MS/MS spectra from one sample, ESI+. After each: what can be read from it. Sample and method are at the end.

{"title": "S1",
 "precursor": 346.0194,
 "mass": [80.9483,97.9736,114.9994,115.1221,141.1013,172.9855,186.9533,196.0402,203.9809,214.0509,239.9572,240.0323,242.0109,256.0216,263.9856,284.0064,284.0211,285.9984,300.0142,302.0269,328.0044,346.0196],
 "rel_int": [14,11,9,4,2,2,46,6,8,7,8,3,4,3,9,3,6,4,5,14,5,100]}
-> Losses from the precursor: CH2O2 to 300.0142. Small ions: 115.1221 C6H15N2+. No confident formula. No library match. Retention 22 s.

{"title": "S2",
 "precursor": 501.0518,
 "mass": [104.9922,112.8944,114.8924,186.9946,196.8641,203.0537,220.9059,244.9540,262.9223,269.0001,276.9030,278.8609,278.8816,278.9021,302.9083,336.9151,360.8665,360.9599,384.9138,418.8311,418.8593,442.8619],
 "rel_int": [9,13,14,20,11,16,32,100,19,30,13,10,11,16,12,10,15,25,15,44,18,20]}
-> Reads as inorganic or metal-containing ion. Confidence 0.80. Retention 23 s.

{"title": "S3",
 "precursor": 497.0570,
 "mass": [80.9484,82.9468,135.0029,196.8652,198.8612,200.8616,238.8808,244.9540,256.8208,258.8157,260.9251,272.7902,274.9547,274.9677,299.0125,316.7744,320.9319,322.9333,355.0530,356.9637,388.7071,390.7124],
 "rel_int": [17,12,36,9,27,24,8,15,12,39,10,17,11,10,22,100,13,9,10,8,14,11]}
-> Reads as inorganic or metal-containing ion. Confidence 0.80. Retention 22 s.

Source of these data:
Study design: Lipidomics of retinal exudates in Coats disease, comparing subretinal fluid and cyst/blood-derived material with plasma from patients and a control. Pooled plasma, lipid standards and experiment pools serve as quality and reference samples.
Sample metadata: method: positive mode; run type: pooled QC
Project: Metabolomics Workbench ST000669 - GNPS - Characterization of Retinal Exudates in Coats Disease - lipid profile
